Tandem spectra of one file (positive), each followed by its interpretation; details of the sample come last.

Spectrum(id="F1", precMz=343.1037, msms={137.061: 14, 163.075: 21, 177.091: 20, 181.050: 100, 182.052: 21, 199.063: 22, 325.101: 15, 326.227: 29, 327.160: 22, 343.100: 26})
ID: Ion formula probably C15H19O9+. This scan alone may not settle the call. Eluted at 3.2 min.

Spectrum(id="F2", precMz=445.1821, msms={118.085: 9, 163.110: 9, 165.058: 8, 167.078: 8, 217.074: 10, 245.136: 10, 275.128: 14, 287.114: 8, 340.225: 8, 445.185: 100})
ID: Ion formula probably C22H30NaO8+. This scan alone may not settle the call. Eluted at 3.1 min.

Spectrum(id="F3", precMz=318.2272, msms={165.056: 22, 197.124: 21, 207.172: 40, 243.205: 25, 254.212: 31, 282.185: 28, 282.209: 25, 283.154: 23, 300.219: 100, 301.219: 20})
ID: Ion formula probably C16H32NO5+. Eluted at 3.7 min.

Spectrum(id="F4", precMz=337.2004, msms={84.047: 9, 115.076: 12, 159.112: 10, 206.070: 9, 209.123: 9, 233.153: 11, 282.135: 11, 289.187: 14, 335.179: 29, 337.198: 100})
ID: Formula: undetermined. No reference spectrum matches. Eluted at 4.0 min.

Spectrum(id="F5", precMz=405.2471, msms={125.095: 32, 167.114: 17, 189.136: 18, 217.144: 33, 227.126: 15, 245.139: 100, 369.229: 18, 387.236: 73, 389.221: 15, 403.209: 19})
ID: Ion formula probably C20H37O8+. Eluted at 4.1 min.
Fragment ions: 387.236 C20H35O7+ (H2O lost); 369.229 C20H33O6+ (2 H2O lost); 245.139 C12H21O5+; 227.126 C12H19O4+; 217.144 C11H21O4+; 125.095 C8H13O+

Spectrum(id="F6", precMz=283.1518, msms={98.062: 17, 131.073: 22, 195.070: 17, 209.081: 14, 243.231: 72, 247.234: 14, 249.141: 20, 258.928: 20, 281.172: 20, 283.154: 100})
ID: Ion formula probably C15H23O5+. This scan alone may not settle the call. Some main peaks are unassigned, so the spectrum may be mixed. Eluted at 3.2 min.

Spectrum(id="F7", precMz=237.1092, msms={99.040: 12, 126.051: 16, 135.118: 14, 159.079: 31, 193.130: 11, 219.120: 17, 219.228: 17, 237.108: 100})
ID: Ion formula probably C11H18NaO4+. This scan alone may not settle the call. Eluted at 3.8 min.

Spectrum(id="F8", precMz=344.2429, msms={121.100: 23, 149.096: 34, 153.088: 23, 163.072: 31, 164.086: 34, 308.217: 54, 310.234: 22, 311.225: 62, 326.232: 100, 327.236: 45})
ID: Ion formula probably C18H34NO5+. Some main peaks are unassigned, so the spectrum may be mixed. Eluted at 3.9 min.

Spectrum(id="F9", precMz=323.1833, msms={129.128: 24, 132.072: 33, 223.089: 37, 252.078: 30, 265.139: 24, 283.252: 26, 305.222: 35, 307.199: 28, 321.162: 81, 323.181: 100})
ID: Ion formula probably C16H28NaO5+. Another ion of the same compound would help confirm this. Some main peaks are unassigned, so the spectrum may be mixed. Eluted at 3.4 min.

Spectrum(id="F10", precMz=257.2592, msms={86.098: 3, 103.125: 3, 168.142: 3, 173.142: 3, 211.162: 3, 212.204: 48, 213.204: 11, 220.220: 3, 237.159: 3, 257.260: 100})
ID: Ion formula probably C15H33N2O+. This scan alone may not settle the call. Eluted at 4.1 min.

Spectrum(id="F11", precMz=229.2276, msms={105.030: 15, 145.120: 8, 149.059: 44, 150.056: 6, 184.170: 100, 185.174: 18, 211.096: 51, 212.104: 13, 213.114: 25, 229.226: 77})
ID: Tentatively N-[2-(dimethylamino)ethyl]nonanamide, CCCCCCCCC(=O)NCCN(C)C or a related isomer (C13H28N2O, [M+H]+). Eluted at 3.3 min.

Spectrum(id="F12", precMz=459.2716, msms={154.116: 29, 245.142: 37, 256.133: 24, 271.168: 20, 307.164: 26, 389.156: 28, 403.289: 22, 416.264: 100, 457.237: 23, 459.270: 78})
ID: Precursor loses HNCO to 416.264. Formula: undetermined. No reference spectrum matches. Eluted at 3.8 min.

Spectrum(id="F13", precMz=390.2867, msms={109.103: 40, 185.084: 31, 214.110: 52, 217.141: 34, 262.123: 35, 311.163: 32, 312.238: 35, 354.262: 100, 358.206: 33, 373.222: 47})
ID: Ion formula probably C20H40NO6+. This scan alone may not settle the call. Some main peaks are unassigned, so the spectrum may be mixed. Eluted at 3.9 min.

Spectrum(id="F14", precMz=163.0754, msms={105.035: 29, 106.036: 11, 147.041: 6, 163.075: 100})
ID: Ion formula probably C10H11O2+. This scan alone may not settle the call. Eluted at 4.0 min.

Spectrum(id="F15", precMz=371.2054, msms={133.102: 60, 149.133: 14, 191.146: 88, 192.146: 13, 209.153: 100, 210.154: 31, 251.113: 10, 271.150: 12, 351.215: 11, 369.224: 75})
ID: Ion formula C19H31O7+; adduct and structure open. Some main peaks are unassigned, so the spectrum may be mixed. Eluted at 3.0 min.

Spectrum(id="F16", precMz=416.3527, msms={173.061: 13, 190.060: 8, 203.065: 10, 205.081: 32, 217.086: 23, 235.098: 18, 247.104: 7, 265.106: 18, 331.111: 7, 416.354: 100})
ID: Ion formula probably C27H46NO2+. Eluted at 3.6 min.

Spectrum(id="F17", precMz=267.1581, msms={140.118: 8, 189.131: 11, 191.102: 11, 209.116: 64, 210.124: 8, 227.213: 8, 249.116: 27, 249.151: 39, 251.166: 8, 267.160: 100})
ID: Likely formula C15H22O4 ([M+H]+, ion C15H23O4+). Eluted at 3.1 min.

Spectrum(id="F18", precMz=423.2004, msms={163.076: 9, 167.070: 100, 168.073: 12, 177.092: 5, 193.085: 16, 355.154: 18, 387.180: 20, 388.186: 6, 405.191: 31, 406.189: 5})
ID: [M+H]+ of C22H30O8; best candidate, uncertain: 5,5'-Dimethoxysecoisolariciresinol, COc1cc(CC(CO)C(CO)Cc2cc(OC)c(O)c(OC)c2)cc(OC)c1O. Eluted at 3.0 min.
Chance of each structure for C22H30O8 [M+H]+: 5,5'-Dimethoxysecoisolariciresinol, COc1cc(CC(CO)C(CO)Cc2cc(OC)c(O)c(OC)c2)cc(OC)c1O, p=58%; other, p=42%
Fragment ions: 405.191 C22H29O7+ (H2O lost); 387.180 C22H27O6+ (2 H2O lost); 355.154 C21H23O5+ (CH8O3 lost); 193.085 C11H13O3+; 177.092 C11H13O2+; 167.070 C9H11O3+; 163.076 C10H11O2+

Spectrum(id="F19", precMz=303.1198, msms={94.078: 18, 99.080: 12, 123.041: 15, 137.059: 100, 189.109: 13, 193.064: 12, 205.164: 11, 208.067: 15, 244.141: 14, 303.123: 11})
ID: Ion formula probably C15H20NaO5+. Eluted at 3.5 min.
Fragment ions: 303.123 precursor; 193.064 C14H9O+; 137.059 C8H9O2+; 123.041 C5H8NaO2+; 99.080 C6H11O+

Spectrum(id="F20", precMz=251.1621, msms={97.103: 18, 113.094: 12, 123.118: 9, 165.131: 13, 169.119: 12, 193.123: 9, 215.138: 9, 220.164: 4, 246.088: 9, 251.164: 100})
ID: Ion formula probably C15H23O3+. This scan alone may not settle the call. Eluted at 4.0 min.

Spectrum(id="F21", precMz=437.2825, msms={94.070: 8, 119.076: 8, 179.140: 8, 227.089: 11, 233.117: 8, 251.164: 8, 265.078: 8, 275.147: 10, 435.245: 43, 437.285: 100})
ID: Formula: undetermined. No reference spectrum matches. Eluted at 3.9 min.

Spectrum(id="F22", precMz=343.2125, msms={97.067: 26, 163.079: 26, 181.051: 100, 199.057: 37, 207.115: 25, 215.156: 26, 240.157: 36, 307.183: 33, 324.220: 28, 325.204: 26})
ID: Precursor loses H2O to 325.204. Formula: undetermined. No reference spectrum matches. Eluted at 3.6 min.

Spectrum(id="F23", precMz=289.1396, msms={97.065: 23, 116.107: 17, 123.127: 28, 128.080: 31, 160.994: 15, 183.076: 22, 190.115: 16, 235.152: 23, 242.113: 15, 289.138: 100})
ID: Ion formula C15H22NaO4+; adduct and structure open. Another ion of the same compound would help confirm this. Eluted at 3.8 min.

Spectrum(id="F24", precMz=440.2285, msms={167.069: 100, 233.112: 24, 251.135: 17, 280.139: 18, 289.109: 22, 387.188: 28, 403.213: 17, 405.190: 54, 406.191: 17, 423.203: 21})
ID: Ion formula C22H34NO8+; adduct and structure open. This scan alone may not settle the call. Eluted at 3.1 min.
Fragment ions: 423.203 C22H31O8+ (NH3 lost); 405.190 C22H29O7+ (H2O + NH3 lost); 280.139 C11H22NO7+; 167.069 C9H11O3+

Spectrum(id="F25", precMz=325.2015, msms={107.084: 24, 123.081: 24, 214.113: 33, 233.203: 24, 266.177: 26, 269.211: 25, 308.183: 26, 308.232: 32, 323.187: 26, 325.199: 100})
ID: Ion formula probably C18H29O5+. This scan alone may not settle the call. Some main peaks are unassigned, so the spectrum may be mixed. Eluted at 3.6 min.

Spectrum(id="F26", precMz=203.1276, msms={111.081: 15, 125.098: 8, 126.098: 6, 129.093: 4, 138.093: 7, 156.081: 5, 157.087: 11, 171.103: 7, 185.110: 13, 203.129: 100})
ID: Likely formula C10H18O4 ([M+H]+, ion C10H19O4+). Eluted at 3.9 min.

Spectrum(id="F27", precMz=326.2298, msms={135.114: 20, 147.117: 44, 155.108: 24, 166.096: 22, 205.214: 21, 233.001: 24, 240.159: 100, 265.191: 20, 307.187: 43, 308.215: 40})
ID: Ion formula probably C18H32NO4+. This scan alone may not settle the call. Some main peaks are unassigned, so the spectrum may be mixed. Eluted at 3.7 min.

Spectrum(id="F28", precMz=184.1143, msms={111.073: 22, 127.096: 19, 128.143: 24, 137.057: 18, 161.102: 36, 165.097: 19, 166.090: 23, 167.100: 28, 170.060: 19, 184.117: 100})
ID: Formula: undetermined. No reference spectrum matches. Eluted at 3.4 min.

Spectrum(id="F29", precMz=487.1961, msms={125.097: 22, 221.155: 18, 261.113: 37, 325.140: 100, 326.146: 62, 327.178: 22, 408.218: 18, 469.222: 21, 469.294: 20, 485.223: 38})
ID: Fragments with one fitting formula: 125.097 C8H13O+. Formula: undetermined. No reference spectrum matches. Eluted at 4.1 min.

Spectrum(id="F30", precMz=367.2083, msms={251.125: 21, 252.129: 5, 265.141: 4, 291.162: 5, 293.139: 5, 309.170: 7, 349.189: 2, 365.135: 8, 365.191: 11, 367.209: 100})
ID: Ion formula probably C18H32NaO6+. Eluted at 3.3 min.

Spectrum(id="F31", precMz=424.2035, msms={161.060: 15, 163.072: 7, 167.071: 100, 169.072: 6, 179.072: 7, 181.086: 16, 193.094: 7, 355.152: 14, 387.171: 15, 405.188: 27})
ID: Ion formula probably C22H31O8+. What was isolated is the M+1 isotope of that ion. Eluted at 3.0 min.

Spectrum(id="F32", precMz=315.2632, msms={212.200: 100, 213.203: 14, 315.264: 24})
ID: [M+H]+ of C17H34N2O3; best candidate, uncertain: 2-[3-(decanoylamino)propyl-dimethylazaniumyl]acetate, CCCCCCCCCC(=O)NCCC[N+](C)(C)CC(=O)[O-]. Eluted at 4.0 min.
Chance of each structure for C17H34N2O3 [M+H]+: 2-[3-(decanoylamino)propyl-dimethylazaniumyl]acetate, CCCCCCCCCC(=O)NCCC[N+](C)(C)CC(=O)[O-], p=54%; other, p=46%
Fragment ions: 315.264 precursor; 212.200 C13H26NO+

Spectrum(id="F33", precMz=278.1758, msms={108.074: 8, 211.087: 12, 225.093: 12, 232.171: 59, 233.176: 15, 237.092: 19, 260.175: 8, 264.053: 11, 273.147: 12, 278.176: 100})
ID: Ion formula probably C16H24NO3+. This scan alone may not settle the call. Eluted at 3.4 min.

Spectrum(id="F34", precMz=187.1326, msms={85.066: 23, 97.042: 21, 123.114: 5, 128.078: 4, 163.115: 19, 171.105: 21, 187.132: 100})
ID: Likely formula C10H18O3 ([M+H]+, ion C10H19O3+). Eluted at 3.6 min.

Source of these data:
Sample origin: Homo sapiens
MS platform: maXis
Preparation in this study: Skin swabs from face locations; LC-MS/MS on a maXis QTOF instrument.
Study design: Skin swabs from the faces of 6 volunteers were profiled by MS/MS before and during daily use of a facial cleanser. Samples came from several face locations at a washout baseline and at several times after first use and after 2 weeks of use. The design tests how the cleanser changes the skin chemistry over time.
Sample: time: day 14, 24 hours after use; treatment: Colgate facial cleanser; material: facial skin swab
Data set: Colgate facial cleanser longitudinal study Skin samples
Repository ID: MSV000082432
